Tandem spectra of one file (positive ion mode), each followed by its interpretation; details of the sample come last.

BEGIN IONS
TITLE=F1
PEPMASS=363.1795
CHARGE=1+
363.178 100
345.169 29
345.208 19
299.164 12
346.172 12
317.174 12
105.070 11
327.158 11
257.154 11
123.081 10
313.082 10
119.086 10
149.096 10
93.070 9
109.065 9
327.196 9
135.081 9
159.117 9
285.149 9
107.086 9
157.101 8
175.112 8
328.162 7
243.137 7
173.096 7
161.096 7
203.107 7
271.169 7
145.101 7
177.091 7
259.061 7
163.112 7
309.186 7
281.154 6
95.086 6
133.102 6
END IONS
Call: Losses from the precursor: H2O to 345.169, CH2O2 to 317.174, CH2O2 + H2O to 299.164. Fragments with one fitting formula: 163.112 C11H15O+, 157.101 C12H13+, 149.096 C10H13O+, 123.081 C8H11O+, 119.086 C9H11+, 109.065 C7H9O+, 107.086 C8H11+, 105.070 C8H9+, 95.086 C7H11+, 93.070 C7H9+. Retention 6.9 min.

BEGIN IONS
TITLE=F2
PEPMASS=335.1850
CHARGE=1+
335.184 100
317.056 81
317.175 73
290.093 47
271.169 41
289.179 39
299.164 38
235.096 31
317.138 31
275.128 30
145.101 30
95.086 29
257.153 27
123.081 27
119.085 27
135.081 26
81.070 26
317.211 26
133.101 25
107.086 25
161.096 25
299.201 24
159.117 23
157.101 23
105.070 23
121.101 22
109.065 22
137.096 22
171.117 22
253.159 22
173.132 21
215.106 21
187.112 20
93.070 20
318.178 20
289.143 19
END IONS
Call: Tentative composition C19H27O5+. Retention 7.2 min.
Peak formulas, by exact mass: 81.070: C6H9+ | 93.070: C7H9+ | 95.086: C7H11+ | 105.070: C8H9+ | 107.086: C8H11+ | 109.065: C7H9O+ | 119.085: C9H11+ | 123.081: C8H11O+ | 137.096: C9H13O+ | 157.101: C12H13+ | 161.096: C11H13O+ | 171.117: C13H15+ | 173.132: C13H17+ | 187.112: C13H15O+ | 215.106: C14H15O2+ | 253.159: C18H21O+ (CH6O4 lost) | 257.153: C17H21O2+ (C2H6O3 lost) | 271.169: C18H23O2+ (CH2O2 + H2O lost) | 275.128: C16H19O4+ (C3H8O lost) | 299.164: C19H23O3+ (2 H2O lost) | 317.175: C19H25O4+ (H2O lost) | 335.184: precursor

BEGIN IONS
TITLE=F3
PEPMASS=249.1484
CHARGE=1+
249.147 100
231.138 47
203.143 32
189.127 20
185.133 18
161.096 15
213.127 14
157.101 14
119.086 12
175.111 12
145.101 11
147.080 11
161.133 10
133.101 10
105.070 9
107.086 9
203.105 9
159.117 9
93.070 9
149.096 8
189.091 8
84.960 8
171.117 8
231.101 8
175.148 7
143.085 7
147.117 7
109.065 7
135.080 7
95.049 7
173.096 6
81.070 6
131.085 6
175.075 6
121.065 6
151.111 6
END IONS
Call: Losses from the precursor: H2O to 231.138, CH2O2 to 203.143, C2H4O2 to 189.127, CH2O2 + H2O to 185.133. Fragments with one fitting formula: 161.133 C12H17+, 161.096 C11H13O+, 149.096 C10H13O+, 147.117 C11H15+, 143.085 C11H11+, 121.065 C8H9O+, 119.086 C9H11+, 109.065 C7H9O+, 107.086 C8H11+, 105.070 C8H9+, 95.049 C6H7O+, 93.070 C7H9+, 81.070 C6H9+. Retention 7.0 min.

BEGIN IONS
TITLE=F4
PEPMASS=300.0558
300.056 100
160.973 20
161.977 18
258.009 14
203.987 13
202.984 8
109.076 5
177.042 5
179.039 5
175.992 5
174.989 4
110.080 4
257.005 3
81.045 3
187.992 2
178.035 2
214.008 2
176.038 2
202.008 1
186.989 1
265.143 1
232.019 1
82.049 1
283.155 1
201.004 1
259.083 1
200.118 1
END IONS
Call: Losses from the precursor: C3H6 to 258.009. Fragments with one fitting formula: 81.045 C4H5N2+. Retention 7.0 min.

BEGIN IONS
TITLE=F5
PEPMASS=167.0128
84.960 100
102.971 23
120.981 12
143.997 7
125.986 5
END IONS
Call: Likely inorganic or metal-containing ion. Retention 7.2 min.

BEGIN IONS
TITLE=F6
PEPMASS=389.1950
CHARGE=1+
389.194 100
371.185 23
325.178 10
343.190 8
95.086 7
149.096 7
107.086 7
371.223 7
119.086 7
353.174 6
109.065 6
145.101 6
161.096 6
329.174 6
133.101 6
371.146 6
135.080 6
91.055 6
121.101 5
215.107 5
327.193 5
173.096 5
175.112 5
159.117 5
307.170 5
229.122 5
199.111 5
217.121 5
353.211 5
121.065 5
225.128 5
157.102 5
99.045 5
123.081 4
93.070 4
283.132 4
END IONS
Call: Ranked ion formulas (unconfirmed): C17H30ClN4O4+ (91% of fragment height). Losses from the precursor: H2O to 371.185, 2 H2O to 353.174, CH2O2 to 343.190, C2H4O2 to 329.174. Fragments with one fitting formula: 161.096 C11H13O+, 157.102 C12H13+, 149.096 C10H13O+, 123.081 C8H11O+, 121.065 C8H9O+, 119.086 C9H11+, 109.065 C7H9O+, 107.086 C8H11+, 99.045 C5H7O2+, 95.086 C7H11+, 93.070 C7H9+, 91.055 C7H7+. Commonly read as 91.055 (benzyl or tropylium), though other structures fit. Retention 7.0 min.

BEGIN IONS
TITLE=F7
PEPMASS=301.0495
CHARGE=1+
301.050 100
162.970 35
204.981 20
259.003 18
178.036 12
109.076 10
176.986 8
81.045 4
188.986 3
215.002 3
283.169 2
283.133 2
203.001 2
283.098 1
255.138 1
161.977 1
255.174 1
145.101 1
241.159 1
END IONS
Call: Losses from the precursor: C3H6 to 259.003. Fragments with one fitting formula: 109.076 C6H9N2+, 81.045 C4H5N2+. Retention 7.2 min.

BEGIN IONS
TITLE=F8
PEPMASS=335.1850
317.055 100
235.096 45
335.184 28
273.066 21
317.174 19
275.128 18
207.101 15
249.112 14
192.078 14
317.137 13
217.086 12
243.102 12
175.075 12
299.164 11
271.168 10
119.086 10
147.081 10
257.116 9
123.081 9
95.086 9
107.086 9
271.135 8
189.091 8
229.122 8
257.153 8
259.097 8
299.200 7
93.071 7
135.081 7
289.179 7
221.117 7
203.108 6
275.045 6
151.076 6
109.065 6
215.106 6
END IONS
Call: Tentative composition C19H27O5+. Retention 7.0 min.

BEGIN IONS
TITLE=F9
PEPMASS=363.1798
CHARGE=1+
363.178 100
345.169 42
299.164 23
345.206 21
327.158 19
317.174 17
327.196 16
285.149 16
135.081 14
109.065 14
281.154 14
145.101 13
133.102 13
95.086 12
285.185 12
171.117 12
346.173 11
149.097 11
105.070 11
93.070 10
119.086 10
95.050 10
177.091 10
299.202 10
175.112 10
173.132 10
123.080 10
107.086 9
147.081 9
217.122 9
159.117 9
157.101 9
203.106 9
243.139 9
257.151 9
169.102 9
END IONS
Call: Losses from the precursor: CH2O2 to 317.174, CH2O2 + H2O to 299.164, C6H10O4 to 217.122. Fragments with one fitting formula: 169.102 C13H13+, 157.101 C12H13+, 149.097 C10H13O+, 123.080 C8H11O+, 119.086 C9H11+, 109.065 C7H9O+, 107.086 C8H11+, 105.070 C8H9+, 95.086 C7H11+, 95.050 C6H7O+, 93.070 C7H9+. Retention 7.1 min.

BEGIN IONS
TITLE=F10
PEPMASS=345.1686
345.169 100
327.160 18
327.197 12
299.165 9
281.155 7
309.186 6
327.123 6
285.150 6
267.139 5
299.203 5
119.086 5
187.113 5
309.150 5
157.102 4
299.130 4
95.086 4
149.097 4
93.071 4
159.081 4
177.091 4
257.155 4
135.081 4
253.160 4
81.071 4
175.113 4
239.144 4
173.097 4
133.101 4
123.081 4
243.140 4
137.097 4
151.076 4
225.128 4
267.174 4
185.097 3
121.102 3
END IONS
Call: Tentative composition C20H25O5+. Retention 7.2 min.
Peak formulas, by exact mass: 81.071: C6H9+ | 93.071: C7H9+ | 95.086: C7H11+ | 119.086: C9H11+ | 123.081: C8H11O+ | 137.097: C9H13O+ | 149.097: C10H13O+ | 151.076: C9H11O2+ | 157.102: C12H13+ | 159.081: C11H11O+ | 173.097: C12H13O+ | 175.113: C12H15O+ | 177.091: C11H13O2+ | 185.097: C13H13O+ | 187.113: C13H15O+ | 225.128: C16H17O+ | 239.144: C17H19O+ | 253.160: C18H21O+ (C2H4O4 lost) | 257.155: C17H21O2+ (C3H4O3 lost) | 267.139: C18H19O2+ (C2H6O3 lost) | 267.174: C19H23O+ (CH2O4 lost) | 281.155: C19H21O2+ (CH2O2 + H2O lost) | 285.150: C18H21O3+ (C2H4O2 lost) | 299.165: C19H23O3+ (CH2O2 lost) | 309.150: C20H21O3+ (2 H2O lost) | 327.160: C20H23O4+ (H2O lost) | 345.169: precursor

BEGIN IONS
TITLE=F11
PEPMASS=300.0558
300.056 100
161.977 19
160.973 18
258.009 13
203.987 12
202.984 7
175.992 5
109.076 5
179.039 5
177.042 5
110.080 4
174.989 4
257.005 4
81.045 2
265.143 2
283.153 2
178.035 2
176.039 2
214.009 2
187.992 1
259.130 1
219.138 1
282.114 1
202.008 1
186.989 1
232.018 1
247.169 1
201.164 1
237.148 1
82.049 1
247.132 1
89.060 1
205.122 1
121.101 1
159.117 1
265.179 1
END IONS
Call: Losses from the precursor: C3H6 to 258.009. Fragments with one fitting formula: 81.045 C4H5N2+. Retention 7.2 min.

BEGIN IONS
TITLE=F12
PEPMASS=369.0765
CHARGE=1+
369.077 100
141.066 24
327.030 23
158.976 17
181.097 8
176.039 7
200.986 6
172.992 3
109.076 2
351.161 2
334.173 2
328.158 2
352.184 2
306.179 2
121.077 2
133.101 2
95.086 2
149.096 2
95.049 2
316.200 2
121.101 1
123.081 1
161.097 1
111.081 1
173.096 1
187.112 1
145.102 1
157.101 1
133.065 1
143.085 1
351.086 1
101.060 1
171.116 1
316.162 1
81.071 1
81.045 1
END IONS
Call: Likely formula C17H18Cl2N2O3 ([M+H]+, ion C17H19Cl2N2O3+). Retention 6.9 min.
Peak formulas, by exact mass: 81.045: C4H5N2+ | 81.071: C6H9+ | 95.049: C6H7O+ | 95.086: C7H11+ | 101.060: C5H9O2+ | 109.076: C6H9N2+ | 111.081: C7H11O+ | 121.077: C7H9N2+ | 123.081: C8H11O+ | 133.065: C9H9O+ | 141.066: C6H9N2O2+ | 143.085: C11H11+ | 149.096: C10H13O+ | 157.101: C12H13+ | 158.976: C7H5Cl2+ | 161.097: C11H13O+ | 172.992: C8H7Cl2+ | 173.096: C12H13O+ | 176.039: C11H9Cl+• | 181.097: C9H13N2O2+ | 187.112: C13H15O+ | 327.030: C14H13Cl2N2O3+ (C3H6 lost) | 369.077: precursor

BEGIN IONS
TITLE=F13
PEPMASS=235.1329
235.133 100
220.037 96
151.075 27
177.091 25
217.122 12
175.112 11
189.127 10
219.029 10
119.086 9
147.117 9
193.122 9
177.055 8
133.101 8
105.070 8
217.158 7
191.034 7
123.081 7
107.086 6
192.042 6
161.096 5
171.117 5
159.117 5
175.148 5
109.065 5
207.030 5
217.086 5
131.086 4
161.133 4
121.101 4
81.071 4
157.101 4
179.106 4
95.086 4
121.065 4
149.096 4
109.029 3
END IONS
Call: Ion formula C14H19O3+; adduct and structure open. Retention 7.2 min.

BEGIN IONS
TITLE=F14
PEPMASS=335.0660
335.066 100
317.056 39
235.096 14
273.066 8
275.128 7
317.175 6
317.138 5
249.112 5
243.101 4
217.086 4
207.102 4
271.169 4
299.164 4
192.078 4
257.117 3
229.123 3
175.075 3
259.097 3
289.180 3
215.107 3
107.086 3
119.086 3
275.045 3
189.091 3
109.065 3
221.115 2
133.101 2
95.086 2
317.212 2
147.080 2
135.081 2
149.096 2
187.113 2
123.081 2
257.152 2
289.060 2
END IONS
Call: Ranked ion formulas (unconfirmed): C15H17ClNaO5+ (63% of fragment height). Losses from the precursor: H2O to 317.056. Fragments with one fitting formula: 149.096 C10H13O+, 147.080 C10H11O+, 123.081 C8H11O+, 119.086 C9H11+, 109.065 C7H9O+, 107.086 C8H11+, 95.086 C7H11+. Retention 7.0 min.

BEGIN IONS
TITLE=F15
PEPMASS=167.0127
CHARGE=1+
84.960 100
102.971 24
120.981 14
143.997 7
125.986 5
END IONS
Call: Likely inorganic or metal-containing ion. Retention 7.1 min.

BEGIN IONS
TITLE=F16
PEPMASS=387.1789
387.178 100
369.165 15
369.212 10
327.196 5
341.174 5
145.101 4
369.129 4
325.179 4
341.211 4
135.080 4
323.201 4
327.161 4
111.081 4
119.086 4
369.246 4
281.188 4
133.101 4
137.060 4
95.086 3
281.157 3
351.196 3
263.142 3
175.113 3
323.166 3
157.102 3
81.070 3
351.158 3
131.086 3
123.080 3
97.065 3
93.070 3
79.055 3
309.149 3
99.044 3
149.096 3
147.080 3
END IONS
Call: Tentative composition C20H28NaO6+. A better scan would help confirm this. Retention 7.0 min.
Peak formulas, by exact mass: 79.055: C6H7+ | 81.070: C6H9+ | 93.070: C7H9+ | 95.086: C7H11+ | 97.065: C6H9O+ | 99.044: C5H7O2+ | 111.081: C7H11O+ | 119.086: C9H11+ | 123.080: C8H11O+ | 131.086: C10H11+ | 137.060: C8H9O2+ | 147.080: C10H11O+ | 149.096: C10H13O+ | 157.102: C12H13+ | 175.113: C12H15O+ | 263.142: C17H20NaO+ | 281.188: C18H26NaO+ | 309.149: C20H21O3+ (H7NaO3 lost) | 325.179: C19H26NaO3+ (CH2O3 lost) | 387.178: precursor

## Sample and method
Source given for the study: environmental samples
Instrument: Q Exactive
Preparation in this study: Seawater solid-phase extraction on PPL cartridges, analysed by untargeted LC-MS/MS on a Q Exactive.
Extract: PPL solid-phase extraction
Material: coastal sea water DOM
Title: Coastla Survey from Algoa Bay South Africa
